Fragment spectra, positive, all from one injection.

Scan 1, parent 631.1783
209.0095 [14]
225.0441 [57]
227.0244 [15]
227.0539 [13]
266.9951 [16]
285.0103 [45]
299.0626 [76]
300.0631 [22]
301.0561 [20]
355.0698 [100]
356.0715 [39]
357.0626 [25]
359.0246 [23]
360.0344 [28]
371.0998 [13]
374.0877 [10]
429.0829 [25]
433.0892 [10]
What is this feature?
Reads as siloxane background ion. This scan alone may not settle the call. Estimated probability 0.79. Observed at 493 s.

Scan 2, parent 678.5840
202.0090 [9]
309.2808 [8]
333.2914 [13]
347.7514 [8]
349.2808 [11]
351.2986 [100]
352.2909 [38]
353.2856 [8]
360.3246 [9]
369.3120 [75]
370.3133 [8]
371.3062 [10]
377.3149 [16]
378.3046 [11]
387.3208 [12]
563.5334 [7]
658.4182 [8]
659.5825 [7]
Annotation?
Ion formula probably C41H77N2O5+. The selected precursor is its M+1 isotope peak. Estimated probability 0.72. Observed at 498 s.

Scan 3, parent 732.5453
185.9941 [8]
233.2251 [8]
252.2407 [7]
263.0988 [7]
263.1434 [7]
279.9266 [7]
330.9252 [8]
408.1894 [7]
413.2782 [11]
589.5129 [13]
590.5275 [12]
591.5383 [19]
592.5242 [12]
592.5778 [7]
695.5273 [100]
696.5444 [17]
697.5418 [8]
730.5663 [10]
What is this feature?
Tentative formulas, best first: C40H80NO6P2+ (79% of fragment height). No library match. Observed at 523 s.

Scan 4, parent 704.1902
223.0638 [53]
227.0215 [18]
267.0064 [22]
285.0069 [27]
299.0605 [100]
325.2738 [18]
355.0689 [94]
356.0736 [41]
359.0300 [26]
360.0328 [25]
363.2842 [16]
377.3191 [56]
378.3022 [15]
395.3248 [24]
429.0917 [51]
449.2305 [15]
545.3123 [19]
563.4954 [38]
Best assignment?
Reads as siloxane background ion. This scan alone may not settle the call. Estimated probability 0.93. Observed at 526 s.

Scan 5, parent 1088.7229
215.1410 [11]
300.2894 [13] "C18H38NO2+"
308.3123 [10]
454.2534 [11] "C34H32N+"
468.9709 [11]
495.3788 [14] "C26H56O6P+"
666.6442 [100]
667.6345 [25]
711.5231 [12] "C37H75O12+"
767.4369 [13]
794.5804 [12]
803.4404 [14]
867.2516 [12]
987.6478 [11]
1026.2566 [12]
1030.9750 [10]
1072.7611 [13]
1086.1554 [21]
What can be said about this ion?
Ion formula probably C54H107NO18P+. This scan alone may not settle the call. Estimated probability 0.72. Observed at 540 s.
Ranked candidates for C54H106NO18P [M+H]+: MIPC t18:0/24:0, CCCCCCCCCCCCCCCCCCCCCCC(O)C(=O)NC(COP(=O)(O)OC1C(O)C(O)C(O)C(O)C1OC1OC(CO)C(O)C(O)C1O)C(O)C(O)CCCCCCCCCCCCCC, p=0.13; MIPC t20:0/22:0, CCCCCCCCCCCCCCCCCCCCC(O)C(=O)NC(COP(=O)(O)OC1C(O)C(O)C(O)C(O)C1OC1OC(CO)C(O)C(O)C1O)C(O)C(O)CCCCCCCCCCCCCCCC, p=0.09; not listed, p=0.78

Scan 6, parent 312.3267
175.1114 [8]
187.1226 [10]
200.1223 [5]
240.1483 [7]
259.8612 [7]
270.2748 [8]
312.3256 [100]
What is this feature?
Ion formula probably C20H42NO+. This scan alone may not settle the call. Observed at 551 s.

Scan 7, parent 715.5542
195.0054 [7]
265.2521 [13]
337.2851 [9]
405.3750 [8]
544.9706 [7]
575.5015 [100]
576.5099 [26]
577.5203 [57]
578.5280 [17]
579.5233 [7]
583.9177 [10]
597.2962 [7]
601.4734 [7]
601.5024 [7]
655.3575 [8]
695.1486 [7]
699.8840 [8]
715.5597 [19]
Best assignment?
Ion formula probably C40H76NO9+. The selected precursor is its M+1 isotope peak. Estimated probability 0.54. Observed at 573 s.

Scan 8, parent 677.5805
264.2442 [15]
308.2579 [12] "C19H34NO2+"
332.3044 [13]
351.2941 [14]
352.2919 [28]
359.2989 [17]
360.3132 [17] "C23H40N2O+•"
369.3101 [16] "C21H41N2O3+"
377.3159 [73] "C23H41N2O2+"
378.3090 [43]
379.2996 [22]
395.3258 [100] "C23H43N2O3+"
396.3333 [40]
397.3416 [36] "C23H45N2O3+"
413.3547 [17]
563.5063 [31] "C39H65NO+•"
675.5490 [15]
677.5720 [25]
What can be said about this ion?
Ion C41H77N2O5+, likely [M+H]+ of C41H76N2O5; structure open. This scan alone may not settle the call. Estimated probability 0.75. Observed at 581 s.
Ranked candidates for C41H76N2O5 [M+H]+: CCCCCC=CCC=CCCCCCCCCCC(=O)OC(CCCCCCCC)CCCCCCC(=O)NC(CCCN)C(=O)O, p=0.19; not listed, p=0.81

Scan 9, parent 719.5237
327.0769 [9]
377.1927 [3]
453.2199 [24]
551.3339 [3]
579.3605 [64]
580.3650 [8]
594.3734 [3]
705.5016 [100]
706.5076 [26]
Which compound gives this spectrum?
Ion formula probably C39H76O9P+. This scan alone may not settle the call. Observed at 699 s.

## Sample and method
Instrument: maXis
Study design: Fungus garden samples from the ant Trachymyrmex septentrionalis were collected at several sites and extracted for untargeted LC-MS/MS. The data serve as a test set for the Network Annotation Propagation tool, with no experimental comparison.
This injection: run type: blank; method: C18 reversed phase, ESI, maXis Q-TOF
Data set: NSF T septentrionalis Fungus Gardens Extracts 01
